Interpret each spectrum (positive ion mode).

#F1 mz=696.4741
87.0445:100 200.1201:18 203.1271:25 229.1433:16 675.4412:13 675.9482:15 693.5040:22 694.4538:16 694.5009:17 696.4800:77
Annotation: Candidate ion formulas, none certain: C35H72NO8P2+, score 0.12. Low-mass fragments fit 87.0445 C4H7O2+. Retention 505 s.

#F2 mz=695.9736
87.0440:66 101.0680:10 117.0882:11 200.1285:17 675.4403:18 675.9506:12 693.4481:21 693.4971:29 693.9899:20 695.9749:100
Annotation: Low-mass fragments fit 87.0440 C4H7O2+. Retention 506 s.

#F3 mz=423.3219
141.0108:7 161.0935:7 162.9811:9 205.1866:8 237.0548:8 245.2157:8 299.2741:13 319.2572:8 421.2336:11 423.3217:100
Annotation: Ion formula probably C27H44NaO2+. This ion alone may not settle the call. Retention 507 s.

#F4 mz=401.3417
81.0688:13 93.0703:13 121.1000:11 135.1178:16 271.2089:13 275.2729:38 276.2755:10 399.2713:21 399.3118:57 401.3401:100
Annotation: Ion formula probably C27H45O2+. Retention 508 s.

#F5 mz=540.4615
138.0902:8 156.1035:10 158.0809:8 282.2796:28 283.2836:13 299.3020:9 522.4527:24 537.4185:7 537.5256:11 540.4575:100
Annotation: Losses from the precursor: H2O to 522.4527. Retention 508 s.

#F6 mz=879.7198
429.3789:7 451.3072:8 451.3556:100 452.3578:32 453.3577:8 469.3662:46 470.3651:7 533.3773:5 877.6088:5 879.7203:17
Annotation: Ion formula probably C58H96NaO4+. Class: Steroids and steroid derivatives. Retention 510 s.

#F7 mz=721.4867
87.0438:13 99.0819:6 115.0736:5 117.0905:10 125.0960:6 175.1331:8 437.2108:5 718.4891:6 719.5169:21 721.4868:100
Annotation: Ion formula probably C39H70NaO10+. This scan alone may not settle the call. Retention 512 s.

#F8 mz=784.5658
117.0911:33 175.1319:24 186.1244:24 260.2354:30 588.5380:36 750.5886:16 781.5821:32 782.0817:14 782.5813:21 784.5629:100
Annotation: Low-mass fragments fit 117.0911 C6H13O2+. Retention 513 s.

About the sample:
Sample origin: Homo sapiens
Acquired on: maXis
Material: feces
Title: Danone fermentation study
